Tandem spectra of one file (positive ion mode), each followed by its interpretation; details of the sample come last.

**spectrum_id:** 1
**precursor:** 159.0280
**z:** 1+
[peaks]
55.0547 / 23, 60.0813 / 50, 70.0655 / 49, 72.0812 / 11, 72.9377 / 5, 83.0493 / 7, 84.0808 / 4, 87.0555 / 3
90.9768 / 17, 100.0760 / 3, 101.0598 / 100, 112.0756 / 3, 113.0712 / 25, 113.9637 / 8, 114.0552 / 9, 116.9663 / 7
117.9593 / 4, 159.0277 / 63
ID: Low-mass fragments fit 83.0493 C5H7O+, 55.0547 C4H7+. Retention 0.4 min.

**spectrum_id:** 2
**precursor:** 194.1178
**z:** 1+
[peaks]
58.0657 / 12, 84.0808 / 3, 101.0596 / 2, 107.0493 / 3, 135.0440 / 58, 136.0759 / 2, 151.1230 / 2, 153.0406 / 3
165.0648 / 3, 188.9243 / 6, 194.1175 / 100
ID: Tentatively (4-carboxyphenyl)methyl-trimethylazanium, C[N+](C)(C)Cc1ccc(C(=O)O)cc1 (C11H16NO2, [M]+). Confidence 0.56. Retention 0.4 min.
Fragment ions: 58.0657: C3H8N+; 84.0808: C5H10N+; 107.0493: C7H7O+; 135.0440: C8H7O2+; 136.0759: C8H10NO+; 194.1175: precursor
Structure candidates for C11H16NO2 [M]+, most likely first: (4-carboxyphenyl)methyl-trimethylazanium, C[N+](C)(C)Cc1ccc(C(=O)O)cc1: 56%; (3-carboxyphenyl)methyl-trimethylazanium, C[N+](C)(C)Cc1cccc(C(=O)O)c1: 6%; something else: 38%

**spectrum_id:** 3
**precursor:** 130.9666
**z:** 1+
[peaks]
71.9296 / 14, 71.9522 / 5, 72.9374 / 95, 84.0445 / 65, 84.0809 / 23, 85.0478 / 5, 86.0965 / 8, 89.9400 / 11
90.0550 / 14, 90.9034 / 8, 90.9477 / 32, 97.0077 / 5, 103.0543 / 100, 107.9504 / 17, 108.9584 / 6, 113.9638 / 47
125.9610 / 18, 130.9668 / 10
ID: Reads as iron adduct ion (FeC2H5NO2+). Confidence 0.97. Retention 0.5 min.

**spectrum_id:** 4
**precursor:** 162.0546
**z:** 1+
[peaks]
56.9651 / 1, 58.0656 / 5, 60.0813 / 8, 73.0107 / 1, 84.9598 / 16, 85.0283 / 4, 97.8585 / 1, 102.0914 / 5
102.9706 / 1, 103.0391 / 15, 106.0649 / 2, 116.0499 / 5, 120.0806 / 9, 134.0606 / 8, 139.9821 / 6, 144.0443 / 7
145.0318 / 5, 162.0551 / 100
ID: Ion C9H8NO2+, likely [M+H]+ of C9H7NO2; structure open. Retention 0.5 min.

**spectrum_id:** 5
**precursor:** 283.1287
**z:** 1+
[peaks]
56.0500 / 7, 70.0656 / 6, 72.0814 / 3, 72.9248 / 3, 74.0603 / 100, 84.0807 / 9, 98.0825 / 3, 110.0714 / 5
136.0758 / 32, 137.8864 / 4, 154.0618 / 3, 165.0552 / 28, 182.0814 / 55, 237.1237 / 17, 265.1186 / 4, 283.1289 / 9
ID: [M+H]+ of C13H18N2O5; probably Thr-Tyr, CC(O)C(N)C(=O)NC(Cc1ccc(O)cc1)C(=O)O or a near isomer. Confidence 0.76. Retention 0.5 min.
Fragment ions: 56.0500: C3H6N+; 70.0656: C4H8N+; 74.0603: C3H8NO+; 84.0807: C5H10N+; 136.0758: C8H10NO+; 165.0552: C9H9O3+; 182.0814: C9H12NO3+; 237.1237: C12H17N2O3+; 265.1186: C13H17N2O4+; 283.1289: precursor
Structure candidates for C13H18N2O5 [M+H]+, most likely first: Thr-Tyr, CC(O)C(N)C(=O)NC(Cc1ccc(O)cc1)C(=O)O: 76%; something else: 24%

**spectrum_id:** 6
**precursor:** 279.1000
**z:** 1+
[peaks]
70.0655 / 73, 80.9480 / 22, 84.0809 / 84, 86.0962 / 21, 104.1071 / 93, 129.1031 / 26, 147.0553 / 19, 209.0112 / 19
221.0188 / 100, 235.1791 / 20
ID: Low-mass fragments fit 104.1071 C5H14NO+, 86.0962 C5H12N+, 84.0809 C5H10N+, 70.0655 C4H8N+. Often a marker: 104.1071 (choline), 86.0962 (leucine or isoleucine immonium), 84.0809 (lysine or pipecolate immonium); isomers are possible. Retention 0.4 min.

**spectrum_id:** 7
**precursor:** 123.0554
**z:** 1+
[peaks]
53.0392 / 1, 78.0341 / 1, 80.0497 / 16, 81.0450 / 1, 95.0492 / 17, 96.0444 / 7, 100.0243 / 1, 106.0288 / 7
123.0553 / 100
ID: Nicotinamide, NC(=O)c1cccnc1; C6H6N2O, [M+H]+. No standard was run. Likely class: Pyridines and derivatives. Confidence 0.93. Retention 0.4 min.
Fragment ions: 53.0392: C4H5+; 78.0341: C5H4N+; 80.0497: C5H6N+; 81.0450: C4H5N2+; 96.0444: C5H6NO+; 106.0288: C6H4NO+; 123.0553: precursor
Structure candidates for C6H6N2O [M+H]+, most likely first: Nicotinamide, NC(=O)c1cccnc1: 93%; something else: 7%

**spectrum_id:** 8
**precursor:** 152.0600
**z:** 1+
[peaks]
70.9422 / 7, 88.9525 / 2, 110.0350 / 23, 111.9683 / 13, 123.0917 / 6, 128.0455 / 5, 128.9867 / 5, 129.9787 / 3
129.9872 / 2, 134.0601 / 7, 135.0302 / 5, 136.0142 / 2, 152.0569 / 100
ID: No confident match or formula. Retention 0.5 min.

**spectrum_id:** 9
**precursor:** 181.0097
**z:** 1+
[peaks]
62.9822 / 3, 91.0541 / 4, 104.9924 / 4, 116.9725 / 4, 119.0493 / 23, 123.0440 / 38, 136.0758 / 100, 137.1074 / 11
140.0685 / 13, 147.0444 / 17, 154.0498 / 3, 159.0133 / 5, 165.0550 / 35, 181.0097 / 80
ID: Unknown. Retention 0.3 min.

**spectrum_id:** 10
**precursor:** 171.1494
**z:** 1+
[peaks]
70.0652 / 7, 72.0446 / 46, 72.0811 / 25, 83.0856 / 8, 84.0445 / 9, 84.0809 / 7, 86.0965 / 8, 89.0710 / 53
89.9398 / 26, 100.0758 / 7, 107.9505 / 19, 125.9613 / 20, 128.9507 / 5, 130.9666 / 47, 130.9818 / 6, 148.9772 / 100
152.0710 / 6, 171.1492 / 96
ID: Ion formula probably C9H19N2O+. Retention 0.4 min.

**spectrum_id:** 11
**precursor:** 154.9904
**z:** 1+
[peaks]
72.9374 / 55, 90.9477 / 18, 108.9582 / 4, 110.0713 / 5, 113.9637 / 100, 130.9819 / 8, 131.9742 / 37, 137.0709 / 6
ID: Likely inorganic or metal-containing ion. Confidence 0.80. Retention 0.4 min.

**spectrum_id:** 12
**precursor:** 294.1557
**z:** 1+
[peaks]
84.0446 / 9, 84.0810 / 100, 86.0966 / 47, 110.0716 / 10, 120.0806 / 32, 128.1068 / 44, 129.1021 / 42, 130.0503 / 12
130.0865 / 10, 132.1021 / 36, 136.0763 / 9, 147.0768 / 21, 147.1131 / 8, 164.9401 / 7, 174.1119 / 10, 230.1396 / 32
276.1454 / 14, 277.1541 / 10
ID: Ion C12H24NO7+, likely [M+H]+ of C12H23NO7; structure open. A better scan would help confirm this. Confidence 0.82. Retention 0.5 min.
Fragment ions: 84.0446: C4H6NO+; 84.0810: C5H10N+; 86.0966: C5H12N+; 120.0806: C8H10N+; 128.1068: C7H14NO+; 130.0503: C5H8NO3+; 130.0865: C6H12NO2+; 132.1021: C6H14NO2+; 136.0763: C8H10NO+; 174.1119: C8H16NO3+; 230.1396: C11H20NO4+; 276.1454: C12H22NO6+
Structure candidates for C12H23NO7 [M+H]+, most likely first: CC(C)CC(NCC(=O)C(O)C(O)C(O)CO)C(=O)O: 7%; CC(C)CC(NC(C=O)C(O)C(O)C(O)CO)C(=O)O: 5%; something else: 88%

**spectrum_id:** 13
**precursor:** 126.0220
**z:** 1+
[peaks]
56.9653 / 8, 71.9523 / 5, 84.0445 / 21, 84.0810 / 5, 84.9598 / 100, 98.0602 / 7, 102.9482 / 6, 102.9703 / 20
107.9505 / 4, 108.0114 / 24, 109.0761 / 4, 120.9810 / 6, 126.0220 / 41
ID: Taurine, NCCS(=O)(=O)O; C2H7NO3S, [M+H]+. No standard was run. Some main peaks are unassigned, so the spectrum may be mixed. Retention 0.4 min.

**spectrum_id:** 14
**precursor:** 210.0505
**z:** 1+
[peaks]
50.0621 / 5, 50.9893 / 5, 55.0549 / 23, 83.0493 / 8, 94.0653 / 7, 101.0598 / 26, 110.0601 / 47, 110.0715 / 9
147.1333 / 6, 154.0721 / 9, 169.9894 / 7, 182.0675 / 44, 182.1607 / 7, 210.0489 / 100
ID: Low-mass fragments fit 110.0601 C6H8NO+, 83.0493 C5H7O+, 55.0549 C4H7+. Retention 0.5 min.

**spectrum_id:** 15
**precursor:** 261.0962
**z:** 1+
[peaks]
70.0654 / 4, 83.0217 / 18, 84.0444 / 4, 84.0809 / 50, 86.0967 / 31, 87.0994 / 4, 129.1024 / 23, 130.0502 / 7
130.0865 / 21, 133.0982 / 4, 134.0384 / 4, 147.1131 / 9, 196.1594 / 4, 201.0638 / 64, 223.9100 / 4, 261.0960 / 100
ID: Ion formula probably C14H14NO4+. What was isolated is the M+1 isotope of that ion. Retention 0.5 min.

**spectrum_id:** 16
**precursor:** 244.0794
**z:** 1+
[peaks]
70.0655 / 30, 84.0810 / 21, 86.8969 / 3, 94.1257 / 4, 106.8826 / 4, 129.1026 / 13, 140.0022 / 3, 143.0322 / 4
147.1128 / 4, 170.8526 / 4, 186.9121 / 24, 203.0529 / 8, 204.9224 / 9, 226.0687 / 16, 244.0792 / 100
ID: [M+Na]+ of C8H15NO6; a weak lead is N-acetylglucosamine, CC(=O)NC1C(O)OC(CO)C(O)C1O or something close to it. Likely class: Organooxygen compounds. Confidence 0.52. Retention 0.3 min.
Fragment ions: 70.0655: C4H8N+; 84.0810: C5H10N+; 143.0322: C4H8NaO4+; 203.0529: C6H12NaO6+; 226.0687: C8H13NNaO5+; 244.0792: precursor
Structure candidates for C8H15NO6 [M+Na]+, most likely first: N-acetylglucosamine, CC(=O)NC1C(O)OC(CO)C(O)C1O: 32%; N-Acetyl-D-Mannosamine, CC(=O)NC(C=O)C(O)C(O)C(O)CO: 19%; something else: 49%

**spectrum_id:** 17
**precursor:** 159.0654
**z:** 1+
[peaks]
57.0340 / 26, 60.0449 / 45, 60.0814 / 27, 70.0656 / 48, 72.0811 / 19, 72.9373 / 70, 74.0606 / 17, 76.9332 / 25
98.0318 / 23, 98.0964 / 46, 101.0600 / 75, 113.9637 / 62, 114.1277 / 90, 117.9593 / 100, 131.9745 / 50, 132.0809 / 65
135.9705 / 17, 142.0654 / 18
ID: Low-mass fragments fit 101.0600 C5H9O2+, 57.0340 C3H5O+. Retention 0.5 min.

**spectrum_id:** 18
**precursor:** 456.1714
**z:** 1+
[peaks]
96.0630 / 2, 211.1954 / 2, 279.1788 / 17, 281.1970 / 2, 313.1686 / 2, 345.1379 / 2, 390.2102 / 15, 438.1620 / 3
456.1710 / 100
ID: Ion C17H31N5NaO4S2+, likely [M+Na]+ of C17H31N5O4S2; structure open. Another ion of the same compound would help confirm this. Confidence 0.81. Retention 0.4 min.
Fragment ions: 279.1788: C12H24N4NaO2+; 281.1970: C14H25N4O2+; 313.1686: C14H25N4O2S+; 345.1379: C12H26N4NaO2S2+; 390.2102: C17H29N5NaO4+; 438.1620: C17H29N5NaO3S2+; 456.1710: precursor

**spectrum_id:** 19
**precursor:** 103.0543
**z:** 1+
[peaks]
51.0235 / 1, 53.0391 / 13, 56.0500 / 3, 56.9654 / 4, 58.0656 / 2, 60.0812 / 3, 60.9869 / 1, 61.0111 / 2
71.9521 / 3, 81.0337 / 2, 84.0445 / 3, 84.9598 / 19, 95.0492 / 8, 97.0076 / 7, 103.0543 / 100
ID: Ion formula C8H7+; adduct and structure open. A better scan would help confirm this. Retention 0.5 min.

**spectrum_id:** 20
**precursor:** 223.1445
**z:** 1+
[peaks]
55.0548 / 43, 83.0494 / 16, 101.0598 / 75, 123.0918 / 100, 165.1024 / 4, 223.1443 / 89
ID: Ion formula probably C12H19N2O2+. Confidence 0.84. Retention 0.5 min.
Fragment ions: 55.0548: C4H7+; 83.0494: C5H7O+; 101.0598: C5H9O2+; 123.0918: C7H11N2+; 165.1024: C9H13N2O+; 223.1443: precursor

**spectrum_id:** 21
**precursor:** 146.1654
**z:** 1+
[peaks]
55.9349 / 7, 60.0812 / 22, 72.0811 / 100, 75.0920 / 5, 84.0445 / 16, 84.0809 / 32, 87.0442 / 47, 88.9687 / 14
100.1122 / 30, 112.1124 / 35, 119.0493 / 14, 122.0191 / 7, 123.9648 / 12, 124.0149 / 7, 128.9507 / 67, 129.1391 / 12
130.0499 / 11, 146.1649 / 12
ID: [M+H]+ of C7H19N3, probably spermidine, NCCCCNCCCN. Retention 0.5 min.

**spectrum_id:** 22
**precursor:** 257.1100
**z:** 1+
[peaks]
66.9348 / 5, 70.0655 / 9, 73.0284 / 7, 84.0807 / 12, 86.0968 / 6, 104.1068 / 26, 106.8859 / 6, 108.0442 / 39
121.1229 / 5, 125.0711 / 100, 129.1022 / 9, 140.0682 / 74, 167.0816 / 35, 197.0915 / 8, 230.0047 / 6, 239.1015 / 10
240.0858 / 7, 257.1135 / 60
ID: Ranked ion formulas (unconfirmed): C9H18N2NaO5+ (78% of fragment height). Low-mass fragments fit 129.1022 C6H13N2O+, 104.1068 C5H14NO+, 86.0968 C5H12N+, 84.0807 C5H10N+, 73.0284 C3H5O2+, 70.0655 C4H8N+. Often a marker: 104.1068 (choline); isomers are possible. Retention 0.4 min.

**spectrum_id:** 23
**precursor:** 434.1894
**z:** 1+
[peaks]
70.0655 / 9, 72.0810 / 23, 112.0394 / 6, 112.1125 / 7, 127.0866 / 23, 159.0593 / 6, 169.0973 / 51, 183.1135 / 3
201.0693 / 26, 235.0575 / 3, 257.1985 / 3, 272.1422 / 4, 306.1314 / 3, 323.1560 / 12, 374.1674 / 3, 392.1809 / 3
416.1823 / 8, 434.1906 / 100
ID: Ion C17H32N5O4S2+, likely [M+H]+ of C17H31N5O4S2; structure open. Likely class: Carboxylic acids and derivatives. Confidence 0.86. Retention 0.4 min.
Fragment ions: 70.0655: C4H8N+; 72.0810: C4H10N+; 112.0394: C5H6NO2+; 112.1125: C7H14N+; 127.0866: C6H11N2O+; 159.0593: C6H11N2OS+; 169.0973: C8H13N2O2+; 183.1135: C9H15N2O2+; 272.1422: C12H22N3O2S+; 306.1314: C12H24N3O2S2+; 323.1560: C12H27N4O2S2+; 374.1674: C15H28N5O2S2+; 434.1906: precursor

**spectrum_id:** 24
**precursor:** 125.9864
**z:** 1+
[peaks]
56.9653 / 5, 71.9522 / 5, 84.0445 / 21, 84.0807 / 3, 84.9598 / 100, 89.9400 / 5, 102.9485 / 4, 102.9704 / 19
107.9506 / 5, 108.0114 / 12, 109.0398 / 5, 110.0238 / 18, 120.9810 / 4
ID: Reads as calcium adduct ion (CaC3H4NO2+). Confidence 0.65. Retention 0.5 min.

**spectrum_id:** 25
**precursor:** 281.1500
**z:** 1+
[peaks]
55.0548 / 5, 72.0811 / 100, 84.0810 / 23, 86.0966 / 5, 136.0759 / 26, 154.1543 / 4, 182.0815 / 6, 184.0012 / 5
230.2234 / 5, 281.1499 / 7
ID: [M+H]+ of C14H20N2O4; probably Val-Tyr, CC(C)C(N)C(=O)NC(Cc1ccc(O)cc1)C(=O)O or a near isomer. Confidence 0.73. Retention 0.6 min.
Fragment ions: 55.0548: C4H7+; 72.0811: C4H10N+; 84.0810: C5H10N+; 86.0966: C5H12N+; 136.0759: C8H10NO+; 182.0815: C9H12NO3+; 281.1499: precursor
Structure candidates for C14H20N2O4 [M+H]+, most likely first: Val-Tyr, CC(C)C(N)C(=O)NC(Cc1ccc(O)cc1)C(=O)O: 13%; something else: 87%

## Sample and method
Sample origin: Rattus norvegicus
Acquired on: Q Exactive
Sample: material: cecum; setting: site NY; method: C18 reverse phase, positive mode, Q Exactive; extract: 50% MeOH
Dataset: CMI - SEED - Cecum Metabolomics
Keywords: rat, cecum, SEED, CMI
